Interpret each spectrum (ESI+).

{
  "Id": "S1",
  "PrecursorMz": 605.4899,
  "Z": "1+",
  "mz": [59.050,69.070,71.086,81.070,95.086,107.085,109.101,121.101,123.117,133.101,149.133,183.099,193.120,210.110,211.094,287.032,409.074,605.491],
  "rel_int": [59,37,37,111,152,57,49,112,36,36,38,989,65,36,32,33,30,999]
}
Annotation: Tentative composition C36H70KO4+. This ion alone may not settle the call. Retention 7.4 min.

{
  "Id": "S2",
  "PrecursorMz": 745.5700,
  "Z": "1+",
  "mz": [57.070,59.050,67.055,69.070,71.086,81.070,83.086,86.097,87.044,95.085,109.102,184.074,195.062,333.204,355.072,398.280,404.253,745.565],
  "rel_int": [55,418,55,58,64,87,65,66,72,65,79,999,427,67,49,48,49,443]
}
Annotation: Fragments with one fitting formula: 109.102 C8H13+, 95.085 C7H11+, 87.044 C4H7O2+, 86.097 C5H12N+, 83.086 C6H11+, 81.070 C6H9+, 71.086 C5H11+, 69.070 C5H9+, 67.055 C5H7+, 59.050 C3H7O+, 57.070 C4H9+. Retention 7.5 min.

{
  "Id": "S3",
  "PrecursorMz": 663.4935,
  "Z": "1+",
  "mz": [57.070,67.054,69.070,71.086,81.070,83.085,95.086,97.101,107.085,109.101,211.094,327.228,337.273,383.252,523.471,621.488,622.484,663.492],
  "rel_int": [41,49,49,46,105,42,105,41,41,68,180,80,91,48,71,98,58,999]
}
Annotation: Fragments with one fitting formula: 109.101 C8H13+, 107.085 C8H11+, 97.101 C7H13+, 95.086 C7H11+, 83.085 C6H11+, 81.070 C6H9+, 71.086 C5H11+, 69.070 C5H9+, 67.054 C5H7+, 57.070 C4H9+. Retention 7.4 min.

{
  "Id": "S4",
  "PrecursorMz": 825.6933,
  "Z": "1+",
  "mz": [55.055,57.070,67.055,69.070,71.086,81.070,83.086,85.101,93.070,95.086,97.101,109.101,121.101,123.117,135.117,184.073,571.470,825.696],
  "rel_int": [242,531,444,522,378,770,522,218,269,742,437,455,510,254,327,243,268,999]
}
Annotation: Fragments with one fitting formula: 135.117 C10H15+, 123.117 C9H15+, 109.101 C8H13+, 97.101 C7H13+, 95.086 C7H11+, 93.070 C7H9+, 85.101 C6H13+, 83.086 C6H11+, 81.070 C6H9+, 71.086 C5H11+, 69.070 C5H9+, 67.055 C5H7+, 57.070 C4H9+, 55.055 C4H7+. Retention 7.4 min.

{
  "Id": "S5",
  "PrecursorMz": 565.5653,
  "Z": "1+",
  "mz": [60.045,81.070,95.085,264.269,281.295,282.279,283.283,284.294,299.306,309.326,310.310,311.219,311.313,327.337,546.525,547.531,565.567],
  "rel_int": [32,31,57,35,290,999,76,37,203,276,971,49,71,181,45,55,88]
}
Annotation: Likely N-[2-(hexadecanoylamino)ethyl]octadecanamide, CCCCCCCCCCCCCCCCCC(=O)NCCNC(=O)CCCCCCCCCCCCCCC or a close isomer (C36H72N2O2, [M+H]+). Class: Fatty Acyls. (p = 0.73). Retention 7.4 min.
Peak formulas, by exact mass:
  95.085 C7H11+
  281.295 C18H37N2+
  282.279 C18H36NO+
  299.306 C18H39N2O+
  309.326 C20H41N2+
  310.310 C20H40NO+
  327.337 C20H43N2O+
  565.567 C36H73N2O2+ precursor
Chance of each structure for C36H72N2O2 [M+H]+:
  N-[2-(hexadecanoylamino)ethyl]octadecanamide, CCCCCCCCCCCCCCCCCC(=O)NCCNC(=O)CCCCCCCCCCCCCCC: 73%
  none of these: 27%

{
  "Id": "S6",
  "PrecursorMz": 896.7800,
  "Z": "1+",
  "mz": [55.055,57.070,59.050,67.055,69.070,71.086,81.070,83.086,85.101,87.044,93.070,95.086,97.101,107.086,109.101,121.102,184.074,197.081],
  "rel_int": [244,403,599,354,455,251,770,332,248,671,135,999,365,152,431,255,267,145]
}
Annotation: Tentative composition C56H104NaO6+. Retention 7.5 min.

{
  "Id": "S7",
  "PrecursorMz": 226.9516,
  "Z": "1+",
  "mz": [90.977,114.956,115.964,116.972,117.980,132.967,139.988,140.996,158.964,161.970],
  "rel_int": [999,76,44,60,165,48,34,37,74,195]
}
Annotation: Likely inorganic or metal-containing ion. (p = 0.80). Retention 7.6 min.

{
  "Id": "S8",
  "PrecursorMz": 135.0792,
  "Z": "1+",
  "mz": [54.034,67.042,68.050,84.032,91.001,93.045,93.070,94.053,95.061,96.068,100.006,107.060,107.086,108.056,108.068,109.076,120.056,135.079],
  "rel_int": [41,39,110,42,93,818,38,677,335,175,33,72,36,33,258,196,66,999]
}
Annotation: Precursor loses HCN to 108.068. Fragments with one fitting formula: 120.056 C6H6N3+, 107.060 C6H7N2+, 95.061 C5H7N2+, 93.045 C5H5N2+, 68.050 C4H6N+. Retention 7.5 min.

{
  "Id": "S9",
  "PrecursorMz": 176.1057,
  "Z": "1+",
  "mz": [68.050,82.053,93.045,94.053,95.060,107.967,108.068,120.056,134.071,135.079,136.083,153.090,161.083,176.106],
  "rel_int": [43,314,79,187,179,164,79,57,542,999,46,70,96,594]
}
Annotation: Fragments with one fitting formula: 134.071 C7H8N3+. Retention 7.5 min.

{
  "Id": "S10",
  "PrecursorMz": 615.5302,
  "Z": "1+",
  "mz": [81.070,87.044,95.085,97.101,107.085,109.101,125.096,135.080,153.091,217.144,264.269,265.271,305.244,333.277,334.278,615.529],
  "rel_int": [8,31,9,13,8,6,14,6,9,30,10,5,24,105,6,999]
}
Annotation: C38H72NaO4+; most likely C38H72O4 as [M+Na]+. No structure assigned. (p = 0.91). Retention 7.4 min.
Peak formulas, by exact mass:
  81.070 C6H9+
  87.044 C4H7O2+
  95.085 C7H11+
  97.101 C7H13+
  107.085 C8H11+
  109.101 C8H13+
  125.096 C8H13O+
  135.080 C9H11O+
  153.091 C9H13O2+
  217.144 C11H21O4+
  305.244 C18H34NaO2+
  333.277 C20H38NaO2+
  615.529 C38H72NaO4+ precursor
Chance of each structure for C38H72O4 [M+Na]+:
  14-[(Z)-octadec-9-enoyl]oxyicosanoic acid, CCCCCCCCC=CCCCCCCCC(=O)OC(CCCCCC)CCCCCCCCCCCCC(=O)O: 7%
  9-[(Z)-octadec-9-enoyl]oxyicosanoic acid, CCCCCCCCC=CCCCCCCCC(=O)OC(CCCCCCCCCCC)CCCCCCCC(=O)O: 6%
  12-[(Z)-octadec-9-enoyl]oxyicosanoic acid, CCCCCCCCC=CCCCCCCCC(=O)OC(CCCCCCCC)CCCCCCCCCCC(=O)O: 5%
  7-[(Z)-octadec-9-enoyl]oxyicosanoic acid, CCCCCCCCC=CCCCCCCCC(=O)OC(CCCCCCCCCCCCC)CCCCCC(=O)O: 5%
  5-[(Z)-octadec-9-enoyl]oxyicosanoic acid, CCCCCCCCC=CCCCCCCCC(=O)OC(CCCCCCCCCCCCCCC)CCCC(=O)O: 4%
  none of these: 73%

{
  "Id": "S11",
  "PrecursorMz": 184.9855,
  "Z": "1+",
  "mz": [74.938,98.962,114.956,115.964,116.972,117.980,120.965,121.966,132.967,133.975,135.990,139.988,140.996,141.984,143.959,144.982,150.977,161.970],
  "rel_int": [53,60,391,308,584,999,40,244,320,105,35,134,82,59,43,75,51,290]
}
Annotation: Likely inorganic or metal-containing ion. (p = 0.80). Retention 7.6 min.

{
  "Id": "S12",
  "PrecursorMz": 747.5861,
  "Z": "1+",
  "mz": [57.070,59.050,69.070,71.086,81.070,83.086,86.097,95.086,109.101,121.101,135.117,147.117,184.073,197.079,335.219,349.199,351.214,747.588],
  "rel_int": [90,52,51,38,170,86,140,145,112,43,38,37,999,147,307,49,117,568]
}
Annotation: Fragments with one fitting formula: 109.101 C8H13+, 95.086 C7H11+, 86.097 C5H12N+, 83.086 C6H11+, 81.070 C6H9+, 69.070 C5H9+, 59.050 C3H7O+, 57.070 C4H9+. Retention 7.4 min.

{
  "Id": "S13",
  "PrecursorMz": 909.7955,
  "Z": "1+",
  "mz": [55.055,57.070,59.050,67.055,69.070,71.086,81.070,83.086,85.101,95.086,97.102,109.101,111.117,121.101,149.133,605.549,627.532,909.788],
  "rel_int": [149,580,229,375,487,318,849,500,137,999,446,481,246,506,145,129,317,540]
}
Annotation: Fragments with one fitting formula: 149.133 C11H17+, 111.117 C8H15+, 109.101 C8H13+, 97.102 C7H13+, 95.086 C7H11+, 85.101 C6H13+, 83.086 C6H11+, 81.070 C6H9+, 71.086 C5H11+, 69.070 C5H9+, 67.055 C5H7+, 59.050 C3H7O+, 57.070 C4H9+, 55.055 C4H7+. Retention 7.5 min.

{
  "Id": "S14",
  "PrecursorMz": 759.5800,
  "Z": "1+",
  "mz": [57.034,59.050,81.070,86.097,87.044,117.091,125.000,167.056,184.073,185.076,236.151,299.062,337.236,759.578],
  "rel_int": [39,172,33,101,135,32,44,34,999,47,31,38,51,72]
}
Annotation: Fragments with one fitting formula: 87.044 C4H7O2+, 86.097 C5H12N+, 59.050 C3H7O+. Retention 7.5 min.

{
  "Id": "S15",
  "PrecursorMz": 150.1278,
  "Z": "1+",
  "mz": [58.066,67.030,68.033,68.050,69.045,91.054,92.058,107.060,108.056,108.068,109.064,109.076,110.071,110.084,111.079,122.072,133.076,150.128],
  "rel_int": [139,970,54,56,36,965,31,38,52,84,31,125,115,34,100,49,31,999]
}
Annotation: The ion is C10H16N+. Retention 7.6 min.

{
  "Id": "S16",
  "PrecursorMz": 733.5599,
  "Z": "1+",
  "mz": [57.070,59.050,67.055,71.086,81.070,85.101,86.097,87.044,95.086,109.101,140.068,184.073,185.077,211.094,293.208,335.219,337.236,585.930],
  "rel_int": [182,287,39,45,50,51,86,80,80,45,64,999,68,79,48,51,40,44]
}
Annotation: Fragments with one fitting formula: 95.086 C7H11+, 87.044 C4H7O2+, 86.097 C5H12N+, 85.101 C6H13+, 59.050 C3H7O+, 57.070 C4H9+. Retention 7.5 min.

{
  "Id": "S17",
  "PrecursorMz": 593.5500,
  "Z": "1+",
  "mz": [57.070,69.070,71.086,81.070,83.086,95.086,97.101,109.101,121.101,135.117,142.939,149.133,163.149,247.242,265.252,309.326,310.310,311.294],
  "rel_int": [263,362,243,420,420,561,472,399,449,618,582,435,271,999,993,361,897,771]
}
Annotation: The ion is C38H73O4+. Class: Fatty Acyls. A better scan would help confirm this. (p = 0.96). Retention 7.4 min.
Peak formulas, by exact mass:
  57.070 C4H9+
  69.070 C5H9+
  71.086 C5H11+
  81.070 C6H9+
  83.086 C6H11+
  95.086 C7H11+
  97.101 C7H13+
  109.101 C8H13+
  135.117 C10H15+
  149.133 C11H17+
  163.149 C12H19+
  247.242 C18H31+
  265.252 C18H33O+
  311.294 C20H39O2+

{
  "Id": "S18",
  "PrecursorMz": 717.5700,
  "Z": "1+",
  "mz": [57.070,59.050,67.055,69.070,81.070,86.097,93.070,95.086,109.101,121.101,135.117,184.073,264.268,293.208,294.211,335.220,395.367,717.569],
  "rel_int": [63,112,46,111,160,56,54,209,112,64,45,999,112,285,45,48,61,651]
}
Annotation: Fragments with one fitting formula: 109.101 C8H13+, 95.086 C7H11+, 93.070 C7H9+, 86.097 C5H12N+, 81.070 C6H9+, 69.070 C5H9+, 59.050 C3H7O+, 57.070 C4H9+. Retention 7.4 min.

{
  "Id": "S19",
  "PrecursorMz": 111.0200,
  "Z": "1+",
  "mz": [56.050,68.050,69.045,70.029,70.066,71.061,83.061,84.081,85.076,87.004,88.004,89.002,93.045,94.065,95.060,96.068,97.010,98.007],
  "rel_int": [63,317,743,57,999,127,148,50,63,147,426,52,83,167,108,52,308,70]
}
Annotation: Unknown. Retention 7.6 min.

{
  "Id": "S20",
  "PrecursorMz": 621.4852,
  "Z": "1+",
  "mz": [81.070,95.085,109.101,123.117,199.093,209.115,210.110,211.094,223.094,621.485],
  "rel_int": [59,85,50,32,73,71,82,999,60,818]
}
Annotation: Fragments with one fitting formula: 109.101 C8H13+, 95.085 C7H11+, 81.070 C6H9+. Retention 7.5 min.

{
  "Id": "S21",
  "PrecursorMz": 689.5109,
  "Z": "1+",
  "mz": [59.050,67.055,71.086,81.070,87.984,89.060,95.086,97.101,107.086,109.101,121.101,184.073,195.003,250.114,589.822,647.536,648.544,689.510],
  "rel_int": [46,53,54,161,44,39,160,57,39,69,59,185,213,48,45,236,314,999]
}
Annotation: Fragments with one fitting formula: 109.101 C8H13+, 107.086 C8H11+, 97.101 C7H13+, 95.086 C7H11+, 89.060 C4H9O2+, 81.070 C6H9+, 71.086 C5H11+, 67.055 C5H7+, 59.050 C3H7O+. Retention 7.5 min.

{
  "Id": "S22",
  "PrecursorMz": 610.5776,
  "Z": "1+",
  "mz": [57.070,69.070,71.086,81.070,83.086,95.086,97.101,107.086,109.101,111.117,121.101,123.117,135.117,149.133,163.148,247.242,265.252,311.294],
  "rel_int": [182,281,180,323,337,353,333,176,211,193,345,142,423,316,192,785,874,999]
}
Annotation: Tentatively 2-[(Z)-octadec-9-enoyl]oxyethyl octadecanoate, CCCCCCCCC=CCCCCCCCC(=O)OCCOC(=O)CCCCCCCCCCCCCCCCC or a related isomer (C38H72O4, [M+NH4]+). (p = 0.52). Retention 7.4 min.
Peak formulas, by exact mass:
  57.070 C4H9+
  69.070 C5H9+
  71.086 C5H11+
  81.070 C6H9+
  83.086 C6H11+
  95.086 C7H11+
  97.101 C7H13+
  107.086 C8H11+
  109.101 C8H13+
  111.117 C8H15+
  123.117 C9H15+
  135.117 C10H15+
  149.133 C11H17+
  163.148 C12H19+
  247.242 C18H31+
  265.252 C18H33O+
  311.294 C20H39O2+

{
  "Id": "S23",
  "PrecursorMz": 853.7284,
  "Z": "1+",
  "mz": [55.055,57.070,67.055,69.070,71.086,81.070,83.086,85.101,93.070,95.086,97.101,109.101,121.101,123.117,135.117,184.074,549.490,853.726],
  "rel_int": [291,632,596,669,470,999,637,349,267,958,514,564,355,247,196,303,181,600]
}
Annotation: Fragments with one fitting formula: 135.117 C10H15+, 123.117 C9H15+, 109.101 C8H13+, 97.101 C7H13+, 95.086 C7H11+, 93.070 C7H9+, 85.101 C6H13+, 83.086 C6H11+, 81.070 C6H9+, 71.086 C5H11+, 69.070 C5H9+, 67.055 C5H7+, 57.070 C4H9+, 55.055 C4H7+. Retention 7.4 min.

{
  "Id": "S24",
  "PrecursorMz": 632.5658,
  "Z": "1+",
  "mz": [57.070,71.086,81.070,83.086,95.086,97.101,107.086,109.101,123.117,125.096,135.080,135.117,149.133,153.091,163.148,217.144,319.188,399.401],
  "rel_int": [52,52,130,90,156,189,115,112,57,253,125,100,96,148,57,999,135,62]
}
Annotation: Fragments with one fitting formula: 163.148 C12H19+, 149.133 C11H17+, 135.117 C10H15+, 123.117 C9H15+, 109.101 C8H13+, 107.086 C8H11+, 97.101 C7H13+, 95.086 C7H11+, 83.086 C6H11+, 81.070 C6H9+, 71.086 C5H11+, 57.070 C4H9+. Retention 7.4 min.

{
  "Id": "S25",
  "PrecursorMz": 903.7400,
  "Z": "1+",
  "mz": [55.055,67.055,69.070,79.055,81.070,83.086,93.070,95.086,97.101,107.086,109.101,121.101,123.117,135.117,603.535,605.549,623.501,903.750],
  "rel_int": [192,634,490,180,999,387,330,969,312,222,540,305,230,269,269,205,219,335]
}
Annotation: C57H100NaO6+; most likely C57H100O6 as [M+Na]+. No structure assigned. Class: Glycerolipids. (p = 0.90). Retention 7.5 min.
Peak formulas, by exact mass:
  55.055 C4H7+
  67.055 C5H7+
  69.070 C5H9+
  79.055 C6H7+
  81.070 C6H9+
  83.086 C6H11+
  93.070 C7H9+
  95.086 C7H11+
  97.101 C7H13+
  107.086 C8H11+
  109.101 C8H13+
  123.117 C9H15+
  135.117 C10H15+
  903.750 C57H100NaO6+ precursor

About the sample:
Organism or sample type: Homo sapiens
Instrument: Q Exactive
Preparation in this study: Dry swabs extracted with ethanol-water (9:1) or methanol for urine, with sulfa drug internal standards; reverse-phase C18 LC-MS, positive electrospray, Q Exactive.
Clinical group: healthy
Method: C18 positive ESI, Q Exactive
Material: feces
Extract: ethanol-water (9:1)
Data set: Amerindians UrbanizationGradient
Keywords: feces, urine, skin, urban
